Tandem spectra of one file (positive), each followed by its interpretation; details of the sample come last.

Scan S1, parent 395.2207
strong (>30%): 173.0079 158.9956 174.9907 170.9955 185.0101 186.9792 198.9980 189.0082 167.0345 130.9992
Likely metal adduct ion. This scan alone may not settle the call. Estimated probability 0.53. Eluted at 677 s.

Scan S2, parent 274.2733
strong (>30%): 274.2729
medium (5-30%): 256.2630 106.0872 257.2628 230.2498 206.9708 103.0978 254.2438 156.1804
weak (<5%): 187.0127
Ion formula probably C16H36NO2+. Eluted at 1078 s.

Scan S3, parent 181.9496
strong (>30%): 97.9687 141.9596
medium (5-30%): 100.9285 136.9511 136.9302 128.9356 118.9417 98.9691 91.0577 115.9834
Likely inorganic or metal-containing ion. This scan alone may not settle the call. Estimated probability 0.76. Eluted at 995 s.

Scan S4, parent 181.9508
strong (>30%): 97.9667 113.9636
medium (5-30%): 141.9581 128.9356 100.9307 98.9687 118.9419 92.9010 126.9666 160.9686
Likely inorganic or metal-containing ion. Estimated probability 0.80. Eluted at 499 s.

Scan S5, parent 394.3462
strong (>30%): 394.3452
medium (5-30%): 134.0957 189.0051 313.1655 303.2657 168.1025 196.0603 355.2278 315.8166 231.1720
Ion formula probably C28H44N+. This scan alone may not settle the call. Eluted at 893 s.

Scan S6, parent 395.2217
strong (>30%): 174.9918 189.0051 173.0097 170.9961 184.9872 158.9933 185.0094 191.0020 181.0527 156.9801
Likely metal adduct ion. This scan alone may not settle the call. Estimated probability 0.62. Eluted at 910 s.

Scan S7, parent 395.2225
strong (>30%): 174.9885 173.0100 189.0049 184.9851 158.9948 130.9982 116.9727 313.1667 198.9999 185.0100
Likely metal adduct ion. This scan alone may not settle the call. Estimated probability 0.56. Eluted at 430 s.

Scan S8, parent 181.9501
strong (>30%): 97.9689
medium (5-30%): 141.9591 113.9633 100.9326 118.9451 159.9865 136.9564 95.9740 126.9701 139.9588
Likely inorganic or metal-containing ion. Estimated probability 0.80. Eluted at 984 s.

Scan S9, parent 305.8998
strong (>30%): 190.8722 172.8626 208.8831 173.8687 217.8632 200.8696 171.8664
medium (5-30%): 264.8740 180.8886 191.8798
Likely inorganic or metal-containing ion. Estimated probability 0.80. Eluted at 488 s.

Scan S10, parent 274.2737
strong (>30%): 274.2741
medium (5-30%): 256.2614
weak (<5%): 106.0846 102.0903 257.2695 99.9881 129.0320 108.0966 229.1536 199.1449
Ion formula probably C16H36NO2+. Eluted at 358 s.

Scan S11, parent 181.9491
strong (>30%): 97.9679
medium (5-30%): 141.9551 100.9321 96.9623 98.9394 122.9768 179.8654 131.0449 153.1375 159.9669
Likely inorganic or metal-containing ion. This scan alone may not settle the call. Estimated probability 0.77. Eluted at 279 s.

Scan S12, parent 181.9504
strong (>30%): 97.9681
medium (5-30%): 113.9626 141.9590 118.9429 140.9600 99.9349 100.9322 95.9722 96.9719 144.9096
Likely inorganic or metal-containing ion. Estimated probability 0.80. Eluted at 506 s.

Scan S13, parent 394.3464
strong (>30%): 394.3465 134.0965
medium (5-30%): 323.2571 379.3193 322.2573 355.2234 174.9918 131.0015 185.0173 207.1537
Ion formula probably C28H44N+. This scan alone may not settle the call. Eluted at 1132 s.

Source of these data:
Organism or sample type: Homo sapiens
MS platform: maXis
Study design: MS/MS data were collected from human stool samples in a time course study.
Material: stool
Method: maXis instrument, MS/MS
Data set: Human Stool Study from Human Stool
